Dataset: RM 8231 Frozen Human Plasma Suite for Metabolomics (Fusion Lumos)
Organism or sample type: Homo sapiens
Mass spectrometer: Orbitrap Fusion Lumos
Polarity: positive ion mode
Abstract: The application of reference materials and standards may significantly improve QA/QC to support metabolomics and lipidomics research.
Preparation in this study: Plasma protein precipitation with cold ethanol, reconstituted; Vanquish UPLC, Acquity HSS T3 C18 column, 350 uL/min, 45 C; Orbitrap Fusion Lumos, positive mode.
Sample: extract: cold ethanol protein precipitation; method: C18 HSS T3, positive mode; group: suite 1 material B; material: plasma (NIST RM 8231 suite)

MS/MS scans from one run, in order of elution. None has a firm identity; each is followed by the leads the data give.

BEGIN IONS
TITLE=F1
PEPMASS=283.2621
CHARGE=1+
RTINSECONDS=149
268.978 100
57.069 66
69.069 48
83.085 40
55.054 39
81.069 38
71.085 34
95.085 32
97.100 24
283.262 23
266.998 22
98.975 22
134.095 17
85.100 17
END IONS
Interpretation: Ion formula C18H35O2+; adduct and structure open. Confidence 1.00.
Peaks: 283.262: precursor; 97.100: C7H13+; 95.085: C7H11+; 85.100: C6H13+; 83.085: C6H11+; 81.069: C6H9+; 71.085: C5H11+; 69.069: C5H9+; 57.069: C4H9+; 55.054: C4H7+

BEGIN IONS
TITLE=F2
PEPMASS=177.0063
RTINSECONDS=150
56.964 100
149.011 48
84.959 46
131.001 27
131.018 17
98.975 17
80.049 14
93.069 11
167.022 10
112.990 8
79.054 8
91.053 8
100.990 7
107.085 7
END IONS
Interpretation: Probably not a sample metabolite as such: calcium adduct ion, CaC4H9O5+. Confidence 0.90.

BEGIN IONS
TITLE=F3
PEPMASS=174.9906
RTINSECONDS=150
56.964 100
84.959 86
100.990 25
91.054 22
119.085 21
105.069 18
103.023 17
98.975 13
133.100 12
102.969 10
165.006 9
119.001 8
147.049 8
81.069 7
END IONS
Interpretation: Probably not a sample metabolite as such: calcium adduct ion, CaC4H7O5+. This scan alone may not settle the call. Confidence 0.91.

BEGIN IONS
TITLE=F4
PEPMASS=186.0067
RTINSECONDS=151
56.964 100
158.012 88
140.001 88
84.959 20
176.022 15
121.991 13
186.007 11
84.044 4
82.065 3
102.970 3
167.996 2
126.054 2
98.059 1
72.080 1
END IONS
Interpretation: Probably not a sample metabolite as such: calcium adduct ion, CaC5H8NO4+. Confidence 0.73.

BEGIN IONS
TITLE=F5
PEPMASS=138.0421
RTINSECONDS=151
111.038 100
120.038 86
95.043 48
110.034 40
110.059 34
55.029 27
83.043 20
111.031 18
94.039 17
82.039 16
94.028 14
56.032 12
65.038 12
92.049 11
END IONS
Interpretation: Neutral losses: HCN to 111.031. By mass alone: 110.034 C4H4N3O+, 94.039 C4H4N3+, 94.028 C5H4NO+, 92.049 C6H6N+, 82.039 C3H4N3+, 65.038 C5H5+, 55.029 C2H3N2+.

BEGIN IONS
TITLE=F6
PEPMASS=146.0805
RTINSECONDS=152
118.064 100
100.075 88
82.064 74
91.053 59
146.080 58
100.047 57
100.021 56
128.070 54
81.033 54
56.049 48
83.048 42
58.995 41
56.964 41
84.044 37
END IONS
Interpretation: Tentative composition C6H12NO3+. Confidence 0.51.
Peaks: 146.080: precursor; 128.070: C6H10NO2+ (H2O lost); 100.075: C5H10NO+ (CH2O2 lost); 84.044: C4H6NO+ (C2H6O2 lost); 83.048: C5H7O+ (CH5NO2 lost); 82.064: C5H8N+ (CH2O2 + H2O lost); 81.033: C5H5O+ (CH7NO2 lost); 56.049: C3H6N+ (C3H6O3 lost)

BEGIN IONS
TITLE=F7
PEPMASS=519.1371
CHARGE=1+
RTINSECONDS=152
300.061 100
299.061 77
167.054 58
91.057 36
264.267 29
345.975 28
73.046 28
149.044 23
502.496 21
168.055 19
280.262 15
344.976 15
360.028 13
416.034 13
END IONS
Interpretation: By mass alone: 168.055 C10H6N3+, 149.044 C5H9O5+.

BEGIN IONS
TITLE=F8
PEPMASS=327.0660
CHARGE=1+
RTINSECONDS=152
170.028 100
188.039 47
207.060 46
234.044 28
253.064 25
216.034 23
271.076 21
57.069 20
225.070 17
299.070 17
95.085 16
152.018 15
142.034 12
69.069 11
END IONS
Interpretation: Neutral losses: CO to 299.070, C2H2O3 to 253.064. Candidate ion formulas, none certain: C9H15N2O11+ 0.69. Top candidate: [M+H]+ of C9H14N2O11. If C9H15N2O11+: main product ions: 299.070 C8H15N2O10+, 271.076 C7H15N2O9+, 253.064 C7H13N2O8+, 234.044 C4H12NO10+, 225.070 C6H13N2O7+, 216.034 C4H10NO9+, 207.060 C6H11N2O6+, 188.039 C3H10NO8+, 170.028 C3H8NO7+, 152.018 C3H6NO6+, 142.034 C2H8NO6+, 95.085 C7H11+, 69.069 C5H9+, 57.069 C4H9+.
